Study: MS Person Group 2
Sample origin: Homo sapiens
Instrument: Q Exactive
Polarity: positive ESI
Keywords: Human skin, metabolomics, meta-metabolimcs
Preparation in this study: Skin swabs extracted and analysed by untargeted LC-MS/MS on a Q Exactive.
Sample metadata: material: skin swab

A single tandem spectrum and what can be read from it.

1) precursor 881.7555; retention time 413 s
81.0704 [9%] = C6H9+
83.0861 [9%] = C6H11+
87.0447 [7%] = C4H7O2+
95.0870 [13%]
97.0662 [4%]
97.1027 [7%]
99.0809 [6%] = C6H11O+
109.1014 [7%] = C8H13+
115.0757 [12%] = C6H11O2+
117.0912 [23%] = C6H13O2+
121.1029 [5%]
175.1328 [10%] = C9H19O3+
233.1742 [9%] = C12H25O4+
577.5188 [11%]
578.5332 [5%]
579.5438 [5%]
580.5474 [5%]
599.5014 [12%]
600.5071 [6%]
603.5474 [4%] = C41H72NaO+
625.5161 [8%] = C39H70NaO4+
881.7560 [100%] = precursor
Interpretation: Ion C55H102NaO6+, likely [M+Na]+ of C55H102O6; structure open. Likely class: Glycerolipids. This scan alone may not settle the call. Estimated probability 0.86.
